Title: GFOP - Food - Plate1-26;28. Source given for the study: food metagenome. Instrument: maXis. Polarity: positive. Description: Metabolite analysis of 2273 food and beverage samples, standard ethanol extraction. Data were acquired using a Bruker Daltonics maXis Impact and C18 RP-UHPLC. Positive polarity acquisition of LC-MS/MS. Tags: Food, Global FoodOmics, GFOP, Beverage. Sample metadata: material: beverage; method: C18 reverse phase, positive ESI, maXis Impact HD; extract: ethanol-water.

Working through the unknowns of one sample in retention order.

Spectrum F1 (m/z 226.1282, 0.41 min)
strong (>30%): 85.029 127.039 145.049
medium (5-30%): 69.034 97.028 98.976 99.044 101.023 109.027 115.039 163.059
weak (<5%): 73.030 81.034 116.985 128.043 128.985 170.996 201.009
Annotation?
Tentatively Eleutheroside C, CCOC1OC(CO)C(O)C(O)C1O or a related isomer (C8H16O6, [M+NH4]+). Likely class: Organooxygen compounds.
Candidates for C8H16O6 [M+NH4]+, with the chance of each: Eleutheroside C, CCOC1OC(CO)C(O)C(O)C1O (60%); 5-ethoxy-2-(hydroxymethyl)oxane-3,4,5-triol, CCOC1(O)COC(CO)C(O)C1O (5%); not listed (35%)
Peaks: 69.034: C4H5O+ loss of C4H15NO5; 85.029: C4H5O2+ loss of C4H15NO4; 97.028: C5H5O2+ loss of C3H15NO4; 99.044: C5H7O2+ loss of C3H13NO4; 101.023: C4H5O3+ loss of C4H15NO3; 115.039: C5H7O3+ loss of C3H13NO3; 127.039: C6H7O3+ loss of C2H13NO3; 145.049: C6H9O4+ loss of C2H11NO2; 163.059: C6H11O5+ loss of C2H9NO

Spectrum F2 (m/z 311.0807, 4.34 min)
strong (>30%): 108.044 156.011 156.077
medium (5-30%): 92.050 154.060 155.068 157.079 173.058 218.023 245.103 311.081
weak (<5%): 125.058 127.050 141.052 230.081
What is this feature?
[M+H]+ of C12H14N4O4S, probably Sulfadimethoxine, COc1cc(NS(=O)(=O)c2ccc(N)cc2)nc(OC)n1. Likely class: Benzene and substituted derivatives.
Candidates for C12H14N4O4S [M+H]+, with the chance of each: Sulfadimethoxine, COc1cc(NS(=O)(=O)c2ccc(N)cc2)nc(OC)n1 (79%); sulphamoprine, COc1cc(OC)nc(NS(=O)(=O)c2ccc(N)cc2)n1 (9%); Sulfadoxine, COc1ncnc(NS(=O)(=O)c2ccc(N)cc2)c1OC (5%); not listed (7%)
Peaks: 92.050: C6H6N+ (piece *c1ccc(N)cc1); 108.044: C6H6NO+; 154.060: C6H8N3O2+ (piece *Nc1cc(OC)nc(OC)n1); 156.011: C6H6NO2S+ (piece *S(=O)(=O)c1ccc(N)cc1); 156.077: C6H10N3O2+ (piece *Nc1cc(OC)nc(OC)n1); 218.023: C6H8N3O4S+ (piece *S(=O)(=O)Nc1cc(OC)nc(OC)n1); 245.103: C12H13N4O2+ loss of H2O2S; 311.081: precursor

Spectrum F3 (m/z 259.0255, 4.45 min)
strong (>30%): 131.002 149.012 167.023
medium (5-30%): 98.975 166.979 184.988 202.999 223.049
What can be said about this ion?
Reads as metal adduct ion.

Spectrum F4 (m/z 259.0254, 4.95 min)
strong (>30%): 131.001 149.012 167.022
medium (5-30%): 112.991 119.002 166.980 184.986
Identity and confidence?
Reads as metal adduct ion.

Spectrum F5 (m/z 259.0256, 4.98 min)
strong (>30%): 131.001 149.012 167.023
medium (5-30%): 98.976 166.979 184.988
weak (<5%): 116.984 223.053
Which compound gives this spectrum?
Reads as metal adduct ion.

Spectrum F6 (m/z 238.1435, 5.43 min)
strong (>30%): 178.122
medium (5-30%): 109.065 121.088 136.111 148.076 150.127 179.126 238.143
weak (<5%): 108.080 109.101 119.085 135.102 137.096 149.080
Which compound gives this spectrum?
Ion C13H20NO3+, likely [M+H]+ of C13H19NO3; structure open.
Peaks: 109.065: C7H9O+ loss of C6H11NO2; 136.111: C9H14N+ loss of C4H6O3; 148.076: C9H10NO+ loss of C4H10O2; 150.127: C10H16N+ loss of C3H4O3; 178.122: C11H16NO+ loss of C2H4O2; 238.143: precursor

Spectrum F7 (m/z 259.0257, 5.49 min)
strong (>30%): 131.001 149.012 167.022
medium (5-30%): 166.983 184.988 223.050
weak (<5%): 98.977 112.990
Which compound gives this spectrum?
Reads as metal adduct ion.

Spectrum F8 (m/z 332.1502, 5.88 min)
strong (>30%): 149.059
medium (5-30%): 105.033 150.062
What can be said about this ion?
Tentatively Diethylene glycol dibenzoate, O=C(OCCOCCOC(=O)c1ccccc1)c1ccccc1 (C18H18O5, [M+NH4]+). Likely class: Benzene and substituted derivatives.
Candidates for C18H18O5 [M+NH4]+, with the chance of each: Diethylene glycol dibenzoate, O=C(OCCOCCOC(=O)c1ccccc1)c1ccccc1 (51%); not listed (49%)
Peaks: 105.033: C7H5O+; 149.059: C9H9O2+ loss of C9H13NO3

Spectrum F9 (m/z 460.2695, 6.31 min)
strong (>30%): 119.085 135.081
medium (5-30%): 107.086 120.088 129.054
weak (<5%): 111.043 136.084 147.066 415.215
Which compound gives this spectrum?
Tentative composition C26H38NO6+. A better scan would help confirm this.
Peaks: 107.086: C8H11+; 119.085: C9H11+; 129.054: C6H9O3+; 135.081: C9H11O+; 147.066: C6H11O4+

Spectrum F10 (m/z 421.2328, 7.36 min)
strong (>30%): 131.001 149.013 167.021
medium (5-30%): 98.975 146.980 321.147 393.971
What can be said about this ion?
[M+Na]+ of C18H39O7P, probably Tri(butoxyethyl)phosphate, CCCCOCCOP(=O)(OCCOCCCC)OCCOCCCC. Likely class: Organic phosphoric acids and derivatives. A better scan would help confirm this.
Candidates for C18H39O7P [M+Na]+, with the chance of each: Tri(butoxyethyl)phosphate, CCCCOCCOP(=O)(OCCOCCCC)OCCOCCCC (85%); not listed (15%)

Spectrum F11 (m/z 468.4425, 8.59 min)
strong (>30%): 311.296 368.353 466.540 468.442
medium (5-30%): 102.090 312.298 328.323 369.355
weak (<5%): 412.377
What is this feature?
Tentatively CCCCCCCCCCCCCCCCCC(=O)OCCN1C(C)(C)CC(O)CC1(C)C or a related isomer (C29H57NO3, [M+H]+). Likely class: Fatty Acyls. A better scan would help confirm this.
Candidates for C29H57NO3 [M+H]+, with the chance of each: CCCCCCCCCCCCCCCCCC(=O)OCCN1C(C)(C)CC(O)CC1(C)C (56%); not listed (44%)
Peaks: 102.090: C5H12NO+; 311.296: C20H39O2+ loss of C9H19NO; 328.323: C20H42NO2+ loss of C9H16O; 368.353: C23H46NO2+ loss of C6H12O; 412.377: C25H50NO3+ loss of C4H8; 468.442: precursor

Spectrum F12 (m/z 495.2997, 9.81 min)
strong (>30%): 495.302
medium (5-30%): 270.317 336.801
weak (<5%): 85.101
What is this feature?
The ion is C29H45NaO3P+. This ion alone may not settle the call.

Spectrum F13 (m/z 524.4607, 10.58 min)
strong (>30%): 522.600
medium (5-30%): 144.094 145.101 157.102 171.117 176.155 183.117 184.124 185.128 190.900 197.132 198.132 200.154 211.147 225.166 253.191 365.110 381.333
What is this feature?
Low-mass fragments fit 171.117 C13H15+, 145.101 C11H13+. No formula scored well. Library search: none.

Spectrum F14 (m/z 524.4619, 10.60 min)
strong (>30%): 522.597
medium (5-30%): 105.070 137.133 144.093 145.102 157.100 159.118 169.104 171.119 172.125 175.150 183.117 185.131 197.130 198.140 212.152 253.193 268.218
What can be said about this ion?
Low-mass fragments fit 145.102 C11H13+, 137.133 C10H17+, 105.070 C8H9+. No formula scored well. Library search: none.

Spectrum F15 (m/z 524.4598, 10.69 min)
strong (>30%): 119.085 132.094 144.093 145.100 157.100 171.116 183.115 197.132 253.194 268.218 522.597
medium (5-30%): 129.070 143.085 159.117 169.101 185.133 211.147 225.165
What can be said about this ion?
Low-mass fragments fit 169.101 C13H13+, 159.117 C12H15+, 129.070 C10H9+, 119.085 C9H11+. No formula scored well. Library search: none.

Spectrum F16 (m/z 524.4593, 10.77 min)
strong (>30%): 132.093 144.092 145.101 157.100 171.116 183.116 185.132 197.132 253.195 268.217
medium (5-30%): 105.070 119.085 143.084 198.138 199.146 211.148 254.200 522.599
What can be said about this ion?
Low-mass fragments fit 145.101 C11H13+, 119.085 C9H11+, 105.070 C8H9+. No formula scored well. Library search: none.

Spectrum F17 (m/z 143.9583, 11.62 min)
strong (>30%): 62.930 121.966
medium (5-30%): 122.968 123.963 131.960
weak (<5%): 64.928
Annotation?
Reads as inorganic or metal-containing ion.

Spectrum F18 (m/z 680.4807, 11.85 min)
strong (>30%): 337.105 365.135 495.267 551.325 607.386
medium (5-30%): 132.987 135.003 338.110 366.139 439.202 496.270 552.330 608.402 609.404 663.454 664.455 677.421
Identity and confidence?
Tentative composition C42H67NO4P+. A better scan would help confirm this.

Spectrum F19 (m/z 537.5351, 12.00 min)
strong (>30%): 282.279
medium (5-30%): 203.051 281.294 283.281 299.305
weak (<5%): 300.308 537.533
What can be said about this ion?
Tentatively N-[2-(hexadecanoylamino)ethyl]hexadecanamide, CCCCCCCCCCCCCCCC(=O)NCCNC(=O)CCCCCCCCCCCCCCC or a related isomer (C34H68N2O2, [M+H]+). Likely class: Fatty Acyls.
Candidates for C34H68N2O2 [M+H]+, with the chance of each: N-[2-(hexadecanoylamino)ethyl]hexadecanamide, CCCCCCCCCCCCCCCC(=O)NCCNC(=O)CCCCCCCCCCCCCCC (68%); not listed (32%)
Peaks: 281.294: C18H37N2+; 282.279: C18H36NO+; 299.305: C18H39N2O+; 537.533: precursor

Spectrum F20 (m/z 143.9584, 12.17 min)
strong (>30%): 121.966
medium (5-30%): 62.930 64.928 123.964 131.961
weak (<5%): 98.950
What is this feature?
Reads as inorganic or metal-containing ion.

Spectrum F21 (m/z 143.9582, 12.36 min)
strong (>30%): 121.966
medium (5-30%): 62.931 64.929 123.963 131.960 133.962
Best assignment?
Reads as inorganic or metal-containing ion.

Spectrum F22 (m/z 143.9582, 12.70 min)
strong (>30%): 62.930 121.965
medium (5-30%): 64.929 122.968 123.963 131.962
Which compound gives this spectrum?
Reads as inorganic or metal-containing ion.

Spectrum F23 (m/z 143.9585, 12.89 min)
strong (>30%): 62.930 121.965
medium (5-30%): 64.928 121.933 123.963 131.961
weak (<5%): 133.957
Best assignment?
Reads as inorganic or metal-containing ion.

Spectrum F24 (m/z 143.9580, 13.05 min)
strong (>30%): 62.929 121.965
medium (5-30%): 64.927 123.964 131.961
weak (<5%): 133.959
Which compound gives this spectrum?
Reads as inorganic or metal-containing ion.

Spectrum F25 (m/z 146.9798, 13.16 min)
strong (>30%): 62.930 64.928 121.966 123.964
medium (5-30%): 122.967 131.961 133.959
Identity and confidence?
Reads as inorganic or metal-containing ion.
